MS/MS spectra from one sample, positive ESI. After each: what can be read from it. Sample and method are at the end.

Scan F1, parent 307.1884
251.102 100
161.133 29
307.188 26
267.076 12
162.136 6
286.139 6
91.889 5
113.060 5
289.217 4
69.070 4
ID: The ion is C16H28NaO4+. Another ion of the same compound would help confirm this. Much of the strong signal is not assigned to this ion. Retention time: 291 s.

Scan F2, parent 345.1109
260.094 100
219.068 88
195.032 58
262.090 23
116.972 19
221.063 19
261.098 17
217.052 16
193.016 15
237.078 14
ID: Probably not a sample metabolite as such: iron adduct ion, FeC13H25N2O5+. This scan alone may not settle the call. Retention time: 292 s.

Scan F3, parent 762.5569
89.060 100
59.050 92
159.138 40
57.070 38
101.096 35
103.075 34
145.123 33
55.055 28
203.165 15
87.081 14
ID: Best ion formula, uncertain: C37H80NO14+. Likely class: Organooxygen compounds. Retention time: 294 s.
Peak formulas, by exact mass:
203.165: C11H23O3+
159.138: C9H19O2+
145.123: C8H17O2+
103.075: C5H11O2+
101.096: C6H13O+
89.060: C4H9O2+
87.081: C5H11O+
59.050: C3H7O+
57.070: C4H9+
55.055: C4H7+

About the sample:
Organism: Homo sapiens
Acquired on: Q Exactive
Study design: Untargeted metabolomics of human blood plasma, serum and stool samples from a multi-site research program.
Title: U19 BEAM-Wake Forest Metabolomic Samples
